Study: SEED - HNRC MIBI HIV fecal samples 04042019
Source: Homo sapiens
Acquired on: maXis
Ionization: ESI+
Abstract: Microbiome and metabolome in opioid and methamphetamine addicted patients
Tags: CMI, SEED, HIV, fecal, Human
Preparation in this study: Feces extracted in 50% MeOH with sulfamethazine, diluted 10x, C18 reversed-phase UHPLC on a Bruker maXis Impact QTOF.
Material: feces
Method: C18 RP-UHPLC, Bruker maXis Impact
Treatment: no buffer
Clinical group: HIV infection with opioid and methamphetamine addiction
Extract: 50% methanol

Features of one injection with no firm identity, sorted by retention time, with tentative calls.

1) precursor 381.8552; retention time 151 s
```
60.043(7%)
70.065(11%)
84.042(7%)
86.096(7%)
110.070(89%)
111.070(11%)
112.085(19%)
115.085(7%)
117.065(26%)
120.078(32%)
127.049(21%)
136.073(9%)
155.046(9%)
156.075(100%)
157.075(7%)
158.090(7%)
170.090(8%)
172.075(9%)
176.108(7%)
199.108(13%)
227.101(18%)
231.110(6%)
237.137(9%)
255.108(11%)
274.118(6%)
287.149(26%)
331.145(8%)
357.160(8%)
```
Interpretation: Low-mass fragments fit 115.085 C5H11N2O+, 86.096 C5H12N+, 70.065 C4H8N+, 60.043 C2H6NO+. No confident formula. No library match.

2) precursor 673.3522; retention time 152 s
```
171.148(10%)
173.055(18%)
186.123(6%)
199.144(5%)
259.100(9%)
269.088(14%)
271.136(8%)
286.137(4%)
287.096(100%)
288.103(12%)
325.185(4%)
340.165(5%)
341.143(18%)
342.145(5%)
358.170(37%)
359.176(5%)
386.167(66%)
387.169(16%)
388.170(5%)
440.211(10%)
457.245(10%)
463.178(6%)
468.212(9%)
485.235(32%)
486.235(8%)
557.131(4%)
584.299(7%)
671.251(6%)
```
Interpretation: Best ion formula, uncertain: C28H49N8O11+.
Structure candidates for C28H48N8O11 [M+H]+, most likely first: CC(NC(=O)C(NC(=O)C(NC(=O)C(NC(=O)C(CC(N)=O)NC(=O)CNC(=O)C(N)CC(=O)O)C(C)C)C(C)C)C(C)C)C(=O)O (in silico) 15%; not listed 85%
Peak assignments: 171.148 C9H19N2O+; 199.144 C10H19N2O2+; 584.299 C25H42N7O9+ (C3H7NO2 lost)

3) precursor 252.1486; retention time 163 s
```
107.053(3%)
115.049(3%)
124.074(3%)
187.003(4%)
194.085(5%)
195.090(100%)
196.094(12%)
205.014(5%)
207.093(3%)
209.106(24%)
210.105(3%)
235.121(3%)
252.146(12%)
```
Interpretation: Tentative formulas, best first: C16H18N3+ (47% of fragment height). Top candidate: [M+H]+ of C16H17N3. Assuming C16H18N3+: main product ions: 209.106 C14H13N2+, 195.090 C13H11N2+. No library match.

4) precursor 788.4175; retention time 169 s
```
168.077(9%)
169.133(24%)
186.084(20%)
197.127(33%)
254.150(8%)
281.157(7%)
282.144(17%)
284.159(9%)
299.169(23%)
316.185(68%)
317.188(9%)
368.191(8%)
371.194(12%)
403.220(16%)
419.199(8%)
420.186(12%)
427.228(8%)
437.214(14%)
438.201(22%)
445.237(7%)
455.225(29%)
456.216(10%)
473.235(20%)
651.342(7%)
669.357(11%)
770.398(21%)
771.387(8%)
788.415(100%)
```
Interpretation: Precursor loses NH3 to 771.387, H2O to 770.398. No confident formula. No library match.

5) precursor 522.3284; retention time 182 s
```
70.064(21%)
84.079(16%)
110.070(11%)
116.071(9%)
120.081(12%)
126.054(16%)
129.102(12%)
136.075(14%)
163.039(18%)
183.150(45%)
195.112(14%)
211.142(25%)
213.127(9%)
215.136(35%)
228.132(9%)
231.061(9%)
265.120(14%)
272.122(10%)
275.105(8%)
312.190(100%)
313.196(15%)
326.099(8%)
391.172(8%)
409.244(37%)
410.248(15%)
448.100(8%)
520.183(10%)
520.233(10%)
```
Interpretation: Low-mass fragments fit 129.102 C6H13N2O+, 116.071 C5H10NO2+, 84.079 C5H10N+, 70.064 C4H8N+. Possible markers: 84.079 (lysine or pipecolate immonium), 70.064 (proline immonium). No confident formula. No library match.

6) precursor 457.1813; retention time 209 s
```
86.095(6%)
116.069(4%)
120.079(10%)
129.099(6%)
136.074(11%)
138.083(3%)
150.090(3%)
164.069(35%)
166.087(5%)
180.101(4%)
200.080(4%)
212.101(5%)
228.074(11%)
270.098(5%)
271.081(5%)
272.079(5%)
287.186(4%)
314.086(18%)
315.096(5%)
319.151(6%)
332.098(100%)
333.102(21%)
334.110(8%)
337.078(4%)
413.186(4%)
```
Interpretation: Low-mass fragments fit 86.095 C5H12N+. No confident formula. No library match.

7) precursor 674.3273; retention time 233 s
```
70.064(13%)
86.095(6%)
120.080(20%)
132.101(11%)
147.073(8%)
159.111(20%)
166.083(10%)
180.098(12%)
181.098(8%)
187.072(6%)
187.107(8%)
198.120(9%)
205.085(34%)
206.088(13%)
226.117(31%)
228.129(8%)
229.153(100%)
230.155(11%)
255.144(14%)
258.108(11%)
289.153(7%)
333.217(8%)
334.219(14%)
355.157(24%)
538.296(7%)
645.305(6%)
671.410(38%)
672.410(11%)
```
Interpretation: Low-mass fragments fit 120.080 C8H10N+, 86.095 C5H12N+, 70.064 C4H8N+. Possible markers: 120.080 (phenylalanine immonium). No confident formula. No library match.

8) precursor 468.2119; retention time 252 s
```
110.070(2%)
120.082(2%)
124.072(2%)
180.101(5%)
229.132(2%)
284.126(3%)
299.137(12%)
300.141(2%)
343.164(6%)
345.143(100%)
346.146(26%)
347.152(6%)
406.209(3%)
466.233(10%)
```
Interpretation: Best ion formula, uncertain: C25H30N3O6+.
Peak assignments: 180.101 C10H14NO2+; 299.137 C17H19N2O3+

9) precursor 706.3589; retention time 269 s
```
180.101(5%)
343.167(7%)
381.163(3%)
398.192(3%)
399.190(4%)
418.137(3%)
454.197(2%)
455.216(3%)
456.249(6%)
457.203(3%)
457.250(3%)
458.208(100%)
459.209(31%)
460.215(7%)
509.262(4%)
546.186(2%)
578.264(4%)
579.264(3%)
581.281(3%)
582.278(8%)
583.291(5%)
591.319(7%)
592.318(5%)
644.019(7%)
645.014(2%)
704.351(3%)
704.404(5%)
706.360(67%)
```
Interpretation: Tentative formulas, best first: C40H52NO10+ (86% of fragment height). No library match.

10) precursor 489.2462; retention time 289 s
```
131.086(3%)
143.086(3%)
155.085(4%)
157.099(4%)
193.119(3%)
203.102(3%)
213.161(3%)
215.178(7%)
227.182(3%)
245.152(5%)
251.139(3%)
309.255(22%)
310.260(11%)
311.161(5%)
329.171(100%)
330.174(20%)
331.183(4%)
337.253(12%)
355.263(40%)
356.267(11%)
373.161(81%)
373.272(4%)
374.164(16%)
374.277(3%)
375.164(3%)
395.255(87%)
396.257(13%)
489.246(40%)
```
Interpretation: Ion C25H38NaO8+, likely [M+Na]+ of C25H38O8; structure open. A better scan would help confirm this.
Structure candidates for C25H38O8 [M+Na]+, most likely first: CCC(C)(C)C(=O)OC1CC(C(=O)O)C=C2C=CC(C)C(CCC(O)CC(O)CC(=O)O)C21 19%; not listed 81%
Peak assignments: 155.085 C12H11+; 157.099 C12H13+; 215.178 C16H23+; 245.152 C16H21O2+; 311.161 C18H24NaO3+; 373.161 C19H26NaO6+; 489.246 C25H38NaO8+ (precursor)

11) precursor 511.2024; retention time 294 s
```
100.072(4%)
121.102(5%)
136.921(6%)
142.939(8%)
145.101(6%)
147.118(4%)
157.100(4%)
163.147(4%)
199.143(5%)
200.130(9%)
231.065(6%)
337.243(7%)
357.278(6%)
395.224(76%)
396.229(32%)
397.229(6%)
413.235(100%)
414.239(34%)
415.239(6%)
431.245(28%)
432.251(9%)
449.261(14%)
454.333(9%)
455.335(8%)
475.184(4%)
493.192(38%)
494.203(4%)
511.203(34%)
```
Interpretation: Precursor loses SO3 to 431.245. Low-mass fragments fit 145.101 C11H13+. Tentative formulas, best first: C23H35N4O5S2+ (75% of fragment height). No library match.

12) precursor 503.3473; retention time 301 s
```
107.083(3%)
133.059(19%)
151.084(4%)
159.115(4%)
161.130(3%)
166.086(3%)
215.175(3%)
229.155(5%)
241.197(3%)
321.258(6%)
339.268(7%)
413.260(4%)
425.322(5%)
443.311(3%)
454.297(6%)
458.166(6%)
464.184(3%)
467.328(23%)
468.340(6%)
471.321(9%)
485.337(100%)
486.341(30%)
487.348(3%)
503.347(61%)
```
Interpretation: Tentative formulas, best first: C26H51N2O5S+ (85% of fragment height). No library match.

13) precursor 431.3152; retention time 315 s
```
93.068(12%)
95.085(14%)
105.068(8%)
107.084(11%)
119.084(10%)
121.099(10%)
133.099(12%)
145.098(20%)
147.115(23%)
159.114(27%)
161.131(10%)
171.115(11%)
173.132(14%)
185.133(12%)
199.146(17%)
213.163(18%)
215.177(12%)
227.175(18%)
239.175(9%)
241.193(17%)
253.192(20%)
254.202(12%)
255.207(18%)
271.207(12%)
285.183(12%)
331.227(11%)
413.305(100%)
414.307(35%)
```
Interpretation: Ion C27H43O4+, likely [M+H-2H2O]+ of C27H46O6; structure open. Likely class: Steroids and steroid derivatives.
Structure candidates, most likely first: CC(CCCC(C)(O)C(=O)O)C1CCC2C3C(O)CC4CC(O)CCC4(C)C3CC(O)C12C as [M+H-2H2O]+ 12%; CC(=CCCC(C)C1CCC2C3C(O)CC4CC(O)CCC4(C)C3CC(O)C12C)C(=O)O as [M+H-H2O]+ 4%; CC(CCC(O)C(C)C(=O)O)C1CCC2C3C(O)CC4CC(O)CCC4(C)C3CC(O)C12C as [M+H-2H2O]+ 3%; not listed 81%
Peak assignments: 93.068 C7H9+; 95.085 C7H11+; 105.068 C8H9+; 107.084 C8H11+; 119.084 C9H11+; 133.099 C10H13+; 147.115 C11H15+; 159.114 C12H15+; 161.131 C12H17+; 171.115 C13H15+; 173.132 C13H17+; 199.146 C15H19+; 213.163 C16H21+; 215.177 C16H23+; 227.175 C17H23+; 241.193 C18H25+; 253.192 C19H25+; 255.207 C19H27+; 285.183 C19H25O2+

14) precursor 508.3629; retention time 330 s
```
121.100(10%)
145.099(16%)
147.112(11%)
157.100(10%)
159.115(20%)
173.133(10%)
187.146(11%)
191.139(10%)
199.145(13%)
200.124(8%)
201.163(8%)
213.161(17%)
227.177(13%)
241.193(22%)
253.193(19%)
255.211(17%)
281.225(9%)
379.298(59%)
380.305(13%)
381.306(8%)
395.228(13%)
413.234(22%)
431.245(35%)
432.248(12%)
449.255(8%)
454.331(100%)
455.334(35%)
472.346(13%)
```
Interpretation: Ion C29H50NO6+, likely [M+H]+ of C29H49NO6; structure open. Likely class: Steroids and steroid derivatives.
Structure candidates for C29H49NO6 [M+H]+, most likely first: CC(CCCC(C)C1CCC2C3C(O)CC4CC(O)CCC4(C)C3CC(O)C12C)C(=O)NCC(=O)O (in silico) 16%; not listed 84%
Peak assignments: 121.100 C9H13+; 145.099 C11H13+; 157.100 C12H13+; 159.115 C12H15+; 187.146 C14H19+; 191.139 C13H19O+; 199.145 C15H19+; 201.163 C15H21+; 213.161 C16H21+; 227.177 C17H23+; 241.193 C18H25+; 253.193 C19H25+; 379.298 C27H39O+

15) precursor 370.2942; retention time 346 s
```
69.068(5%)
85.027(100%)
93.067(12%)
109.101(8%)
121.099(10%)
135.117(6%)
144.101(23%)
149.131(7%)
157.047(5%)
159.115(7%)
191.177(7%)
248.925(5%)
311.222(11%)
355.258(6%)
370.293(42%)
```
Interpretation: A weak lead: CAR 14:1, C21H40NO4, [M]+.
Peak assignments: 69.068 C5H9+; 85.027 C4H5O2+; 109.101 C8H13+; 121.099 C9H13+; 144.101 C7H14NO2+; 149.131 C11H17+; 157.047 C7H9O4+; 159.115 C12H15+; 191.177 C14H23+; 370.293 C21H40NO4+ (precursor)
